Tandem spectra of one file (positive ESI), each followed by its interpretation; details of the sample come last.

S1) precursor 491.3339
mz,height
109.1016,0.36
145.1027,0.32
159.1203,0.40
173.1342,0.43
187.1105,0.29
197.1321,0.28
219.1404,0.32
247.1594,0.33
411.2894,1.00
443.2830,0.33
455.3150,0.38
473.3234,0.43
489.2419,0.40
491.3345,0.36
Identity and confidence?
Neutral losses: H2O to 473.3234. Fragments with one fitting formula: 109.1016 C8H13+. tR 230 s.

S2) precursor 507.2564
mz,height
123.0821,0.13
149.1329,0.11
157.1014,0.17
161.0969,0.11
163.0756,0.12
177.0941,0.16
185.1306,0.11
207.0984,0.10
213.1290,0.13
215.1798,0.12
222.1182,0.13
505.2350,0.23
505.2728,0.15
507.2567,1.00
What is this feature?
Ion formula probably C27H39O9+. This scan alone may not settle the call. tR 231 s.

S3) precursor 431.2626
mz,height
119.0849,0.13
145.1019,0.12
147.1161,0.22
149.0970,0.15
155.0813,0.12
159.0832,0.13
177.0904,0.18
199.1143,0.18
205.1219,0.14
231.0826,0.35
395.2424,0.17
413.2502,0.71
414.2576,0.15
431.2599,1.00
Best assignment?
Neutral losses: 2 H2O to 395.2424. Fragments with one fitting formula: 147.1161 C11H15+, 119.0849 C9H11+. tR 232 s.

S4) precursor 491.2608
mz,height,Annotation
133.1012,0.22,C10H13+
147.1176,0.23,C11H15+
157.1007,0.25,C12H13+
171.1145,0.20,
173.0972,0.22,
189.1259,0.19,
191.1066,0.20,C12H15O2+
229.1221,0.21,C15H17O2+
283.1680,0.26,C17H24NaO2+
301.1808,0.22,C19H25O3+
475.2664,0.22,
489.2066,0.22,
489.2478,0.31,
491.2626,1.00,C25H40NaO8+ precursor
What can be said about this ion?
Ion formula probably C25H40NaO8+. tR 235 s.

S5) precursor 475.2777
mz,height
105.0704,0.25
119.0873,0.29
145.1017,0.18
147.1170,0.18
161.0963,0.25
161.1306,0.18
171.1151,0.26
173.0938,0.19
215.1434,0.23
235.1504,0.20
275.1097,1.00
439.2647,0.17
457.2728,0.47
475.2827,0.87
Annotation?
Fragments with one fitting formula: 147.1170 C11H15+, 145.1017 C11H13+, 105.0704 C8H9+. tR 236 s.

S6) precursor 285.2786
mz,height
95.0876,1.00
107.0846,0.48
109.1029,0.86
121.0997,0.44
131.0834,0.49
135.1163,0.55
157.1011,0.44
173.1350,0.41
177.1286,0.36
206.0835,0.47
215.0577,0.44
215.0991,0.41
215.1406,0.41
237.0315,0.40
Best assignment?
Ion formula probably C18H37O2+. tR 236 s.

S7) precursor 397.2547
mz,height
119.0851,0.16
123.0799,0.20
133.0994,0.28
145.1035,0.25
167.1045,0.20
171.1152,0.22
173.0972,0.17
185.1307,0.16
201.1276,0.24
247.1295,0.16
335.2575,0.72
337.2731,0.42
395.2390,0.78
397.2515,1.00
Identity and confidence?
Fragments with one fitting formula: 119.0851 C9H11+. tR 238 s.

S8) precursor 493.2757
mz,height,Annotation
123.1143,0.24,
137.0958,0.19,C9H13O+
159.1167,0.20,C12H15+
163.1090,0.23,C9H16NaO+
171.1170,0.23,C13H15+
177.0890,0.21,C9H14NaO2+
191.1073,0.23,C12H15O2+
199.1112,0.21,C14H15O+
201.1257,0.19,C12H18NaO+
211.1486,0.19,C16H19+
229.1219,0.21,C15H17O2+
243.1340,0.19,
491.2629,0.42,
493.2756,1.00,C25H42NaO8+ precursor
Best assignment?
Ion formula probably C25H42NaO8+. tR 239 s.

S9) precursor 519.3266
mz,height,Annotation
107.0849,0.61,C8H11+
119.0844,0.67,
131.0849,0.54,C10H11+
145.0999,0.51,
159.1163,1.00,C12H15+
161.1319,0.51,C12H17+
173.1358,0.64,
175.1115,0.73,C12H15O+
177.0912,0.57,C11H13O2+
207.1390,0.51,
319.1371,0.76,
501.2963,0.67,
502.3031,0.51,
517.3123,0.69,
Annotation?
Ion formula probably C28H48NaO7+. This scan alone may not settle the call. tR 240 s.

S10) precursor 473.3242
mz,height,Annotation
133.1010,0.39,C10H13+
145.1009,0.48,C11H13+
171.1172,0.32,C13H15+
173.1350,0.36,
199.1097,0.35,
201.1643,0.32,C15H21+
223.1109,0.41,C16H15O+
225.1263,0.57,C16H17O+
265.1579,1.00,
266.1677,0.62,C19H22O+•
301.1807,0.44,C19H25O3+
377.2819,0.38,C27H37O+
395.2975,0.32,
413.3082,0.43,
Annotation?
Ion formula probably C29H45O5+. This scan alone may not settle the call. tR 247 s.
Possible structures for C29H44O5 [M+H]+ (probability): 10% Hecogenin acetate, CC(=O)OC1CCC2(C)C(CCC3C2CC(=O)C2(C)C3CC3OC4(CCC(C)CO4)C(C)C32)C1; 90% not listed

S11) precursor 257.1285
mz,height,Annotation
185.1079,0.34,C12H13N2+
186.1145,0.49,C12H14N2+•
199.0854,0.37,C12H11N2O+
200.0957,0.56,
201.1370,0.49,
212.1070,0.37,C14H14NO+
213.0665,0.34,C12H9N2O2+
213.1018,0.45,C13H13N2O+
214.1106,0.70,C13H14N2O+•
227.0824,0.46,C13H11N2O2+
228.0894,0.46,C13H12N2O2+•
229.1340,1.00,C14H17N2O+
241.0964,0.67,C14H13N2O2+
242.1054,0.61,C14H14N2O2+•
Best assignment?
Ion formula probably C15H17N2O2+. tR 255 s.

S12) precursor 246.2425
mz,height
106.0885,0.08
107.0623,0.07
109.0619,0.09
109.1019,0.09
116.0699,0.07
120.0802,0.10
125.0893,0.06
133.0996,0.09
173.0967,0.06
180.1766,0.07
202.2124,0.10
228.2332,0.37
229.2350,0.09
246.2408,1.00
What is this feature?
Neutral losses: H2O to 228.2332. tR 256 s.

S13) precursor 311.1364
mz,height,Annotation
161.0993,0.07,
163.0788,0.09,
167.0601,0.13,C11H7N2+
185.0701,1.00,C11H9N2O+
185.9619,0.06,
186.0769,0.09,
195.0518,0.12,C10H8N2NaO+
196.0615,0.09,
205.1176,0.08,
213.0656,0.55,C12H9N2O2+
214.0684,0.12,
229.1962,0.09,
266.1230,0.12,
309.1652,0.07,
What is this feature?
Ion formula probably C16H20N2NaO3+. tR 257 s.

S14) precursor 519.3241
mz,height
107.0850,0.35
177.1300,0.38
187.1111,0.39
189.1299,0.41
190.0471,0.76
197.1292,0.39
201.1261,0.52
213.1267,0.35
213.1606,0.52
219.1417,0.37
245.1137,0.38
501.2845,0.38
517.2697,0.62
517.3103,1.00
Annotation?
Ion formula probably C29H47N2O4S+. tR 260 s.

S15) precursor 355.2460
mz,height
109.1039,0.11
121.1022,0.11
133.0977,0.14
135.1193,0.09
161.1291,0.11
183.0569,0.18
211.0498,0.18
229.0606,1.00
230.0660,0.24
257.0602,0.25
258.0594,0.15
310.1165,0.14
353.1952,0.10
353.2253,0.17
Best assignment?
No confident match or formula. tR 261 s.

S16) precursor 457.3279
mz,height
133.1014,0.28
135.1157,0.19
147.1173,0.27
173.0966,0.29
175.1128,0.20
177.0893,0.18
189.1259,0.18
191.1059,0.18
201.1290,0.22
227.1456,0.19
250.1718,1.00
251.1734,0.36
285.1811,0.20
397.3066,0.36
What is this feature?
Ion formula probably C29H45O4+. This scan alone may not settle the call. tR 263 s.

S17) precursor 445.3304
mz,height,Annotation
95.0868,0.20,
131.0849,1.00,C10H11+
133.1025,0.41,
137.1329,0.38,C10H17+
145.1017,0.35,C11H13+
147.1137,0.20,
159.1162,0.45,C12H15+
161.1318,0.17,C12H17+
177.0907,0.46,C11H13O2+
183.1195,0.18,
187.1498,0.37,
191.1069,0.19,C12H15O2+
271.2423,0.19,C20H31+
317.2470,0.18,C21H33O2+
What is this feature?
Tentatively CCC=CCC=CCC=CCC=CCC=CCCCC(=O)OC(CCCCC)CC(=O)O or a related isomer (C28H44O4, [M+H]+). tR 269 s.
Possible structures for C28H44O4 [M+H]+ (probability): 13% CCC=CCC=CCC=CCC=CCC=CCCCC(=O)OC(CCCCC)CC(=O)O; 13% CCC=CCC=CCC=CCC=CCC=CCCCCCC(=O)OC(CCC)CC(=O)O; 74% not listed

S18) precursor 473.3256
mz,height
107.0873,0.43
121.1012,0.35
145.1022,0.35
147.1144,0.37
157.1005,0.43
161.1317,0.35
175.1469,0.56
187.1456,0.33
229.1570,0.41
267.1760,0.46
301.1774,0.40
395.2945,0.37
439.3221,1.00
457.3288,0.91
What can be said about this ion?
Ion formula probably C29H45O5+. tR 269 s.

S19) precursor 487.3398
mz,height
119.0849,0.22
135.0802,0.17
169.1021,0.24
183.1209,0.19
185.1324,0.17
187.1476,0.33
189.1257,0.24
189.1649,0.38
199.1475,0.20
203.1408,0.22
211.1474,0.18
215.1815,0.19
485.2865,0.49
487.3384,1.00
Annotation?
Ion formula probably C30H47O5+. tR 281 s.

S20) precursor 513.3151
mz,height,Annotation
125.0599,0.06,C7H9O2+
135.1158,0.09,C10H15+
139.1106,0.06,C9H15O+
147.1144,0.09,
161.0970,0.08,
173.0971,0.07,
187.1118,0.07,C13H15O+
455.2769,0.96,
456.2803,0.35,
457.2783,0.10,
497.2624,0.09,
511.2489,0.10,
511.3135,0.08,
513.3182,1.00,
What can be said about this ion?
Ion formula probably C29H46NaO6+. This scan alone may not settle the call. tR 281 s.

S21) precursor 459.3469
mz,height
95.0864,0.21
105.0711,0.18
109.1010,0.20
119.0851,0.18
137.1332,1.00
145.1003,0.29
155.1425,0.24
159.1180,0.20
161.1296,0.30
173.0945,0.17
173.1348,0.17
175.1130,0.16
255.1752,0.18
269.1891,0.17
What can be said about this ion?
The ion is C29H47O4+. tR 282 s.

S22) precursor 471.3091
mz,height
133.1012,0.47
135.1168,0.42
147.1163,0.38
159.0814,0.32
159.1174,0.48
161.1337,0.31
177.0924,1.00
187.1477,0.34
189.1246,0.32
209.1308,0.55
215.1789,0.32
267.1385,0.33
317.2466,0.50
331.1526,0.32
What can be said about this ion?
Ion formula probably C29H43O5+. tR 287 s.

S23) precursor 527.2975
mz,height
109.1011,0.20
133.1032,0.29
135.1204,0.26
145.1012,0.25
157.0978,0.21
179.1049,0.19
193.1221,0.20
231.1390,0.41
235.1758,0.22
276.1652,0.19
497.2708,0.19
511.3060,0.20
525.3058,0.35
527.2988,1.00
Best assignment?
Ion formula probably C29H44NaO7+. This scan alone may not settle the call. tR 287 s.

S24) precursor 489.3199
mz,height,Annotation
109.1044,0.10,
121.1009,0.10,C9H13+
145.1013,0.16,C11H13+
147.1193,0.08,
159.0823,0.13,
159.1164,0.11,C12H15+
175.1493,0.09,
177.0909,1.00,C11H13O2+
178.0953,0.12,
189.1627,0.09,C14H21+
191.1091,0.11,
205.1217,0.12,C13H17O2+
317.2487,0.36,C21H33O2+
469.3277,0.10,
Best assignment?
Ion formula probably C29H45O6+. This scan alone may not settle the call. tR 288 s.

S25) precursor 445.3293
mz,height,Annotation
109.1013,0.30,C8H13+
119.0871,0.36,
121.1015,0.32,C9H13+
131.0854,1.00,C10H11+
133.1014,0.30,C10H13+
135.1162,0.41,C10H15+
145.1027,0.29,
147.1163,0.42,C11H15+
149.1315,0.36,C11H17+
159.1169,0.35,C12H15+
161.1332,0.39,C12H17+
177.0900,0.45,C11H13O2+
187.1499,0.41,
189.1638,0.43,C14H21+
What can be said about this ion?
Ion formula probably C28H45O4+. tR 292 s.

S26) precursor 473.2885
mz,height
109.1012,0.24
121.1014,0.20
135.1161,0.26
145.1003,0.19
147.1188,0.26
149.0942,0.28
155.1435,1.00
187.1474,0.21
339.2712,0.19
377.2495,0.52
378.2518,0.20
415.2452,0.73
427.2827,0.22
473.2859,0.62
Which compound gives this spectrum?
Neutral losses: CH2O2 to 427.2827. Fragments with one fitting formula: 155.1435 C10H19O+, 145.1003 C11H13+, 135.1161 C10H15+, 121.1014 C9H13+, 109.1012 C8H13+. tR 294 s.

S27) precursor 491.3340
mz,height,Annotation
107.0871,0.15,
131.0851,0.13,C10H11+
133.1005,0.17,C10H13+
137.1309,0.16,
161.0934,0.15,C9H14NaO+
175.1124,0.17,C12H15O+
177.1252,0.13,C10H18NaO+
177.1615,0.13,
187.1473,0.15,C14H19+
191.1024,0.13,
211.1472,0.12,C16H19+
215.1776,0.12,
229.1205,0.15,C13H18NaO2+
491.3369,1.00,C27H48NaO6+ precursor
Best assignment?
Ion formula probably C27H48NaO6+. This scan alone may not settle the call. tR 297 s.

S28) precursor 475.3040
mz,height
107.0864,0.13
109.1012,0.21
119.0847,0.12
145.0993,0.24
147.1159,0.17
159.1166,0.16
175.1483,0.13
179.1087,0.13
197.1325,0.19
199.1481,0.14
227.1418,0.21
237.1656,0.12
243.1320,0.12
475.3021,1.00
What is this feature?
Ion C28H43O6+, likely [M+H]+ of C28H42O6; structure open. tR 298 s.

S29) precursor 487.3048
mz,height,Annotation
107.0868,0.35,
133.1011,0.42,C10H13+
135.1170,0.41,C10H15+
145.1021,0.42,
155.1425,1.00,C10H19O+
159.1164,0.49,C12H15+
165.0930,0.33,
185.1326,0.32,C14H17+
189.1642,0.49,C14H21+
203.1786,0.32,C15H23+
209.0966,0.40,C15H13O+
209.1318,0.36,C16H17+
287.2378,0.32,C20H31O+
295.1310,0.33,
Which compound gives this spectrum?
Ion formula probably C29H43O6+. This scan alone may not settle the call. tR 307 s.

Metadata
Species: Atta texana
MS platform: maXis
Setting: fungus garden layer C
Method: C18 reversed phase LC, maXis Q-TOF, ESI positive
Extract: dichloromethane-methanol (2:1)
Material: fungus garden
Study: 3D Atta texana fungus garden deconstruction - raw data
